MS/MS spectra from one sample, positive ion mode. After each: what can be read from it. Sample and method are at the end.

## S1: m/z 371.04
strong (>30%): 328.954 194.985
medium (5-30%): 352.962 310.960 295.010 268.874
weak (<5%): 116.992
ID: Reads as inorganic or metal-containing ion. (p = 0.65). RT = 63.3 min

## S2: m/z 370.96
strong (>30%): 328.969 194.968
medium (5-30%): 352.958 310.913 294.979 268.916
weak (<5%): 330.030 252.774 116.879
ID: Reads as inorganic or metal-containing ion. (p = 0.65). RT = 63.4 min

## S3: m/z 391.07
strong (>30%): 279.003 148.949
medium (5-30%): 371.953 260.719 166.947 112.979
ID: Reads as inorganic or metal-containing ion. (p = 0.80). RT = 63.5 min

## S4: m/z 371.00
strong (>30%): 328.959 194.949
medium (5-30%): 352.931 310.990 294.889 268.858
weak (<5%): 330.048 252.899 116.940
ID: Reads as inorganic or metal-containing ion. (p = 0.65). RT = 63.7 min

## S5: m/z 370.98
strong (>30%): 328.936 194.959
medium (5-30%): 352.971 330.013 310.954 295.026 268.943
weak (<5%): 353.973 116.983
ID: Reads as inorganic or metal-containing ion. (p = 0.65). RT = 63.8 min

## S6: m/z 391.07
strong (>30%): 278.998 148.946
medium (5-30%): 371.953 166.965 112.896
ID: Reads as inorganic or metal-containing ion. (p = 0.80). RT = 64.2 min

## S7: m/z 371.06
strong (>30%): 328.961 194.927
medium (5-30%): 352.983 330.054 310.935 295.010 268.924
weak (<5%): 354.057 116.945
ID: Reads as inorganic or metal-containing ion. (p = 0.65). RT = 64.3 min

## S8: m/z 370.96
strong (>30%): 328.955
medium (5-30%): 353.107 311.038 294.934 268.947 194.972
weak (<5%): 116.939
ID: Reads as inorganic or metal-containing ion. (p = 0.65). RT = 64.4 min

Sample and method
Organism listed for the study: Uncultured marine microbial community
MS platform: LTQ
Study design: Intact polar lipids were extracted from marine particulate organic matter collected in the water column of a Pacific Ocean trench region. Runs are labelled by sampling depth and ionization mode.
Extract: intact polar lipids
Method: positive ionization, LTQ
Setting: water column depth 140 m
Material: marine particulate organic matter
Study: Intact Polar Lipids from Marine Particulate Org Surface
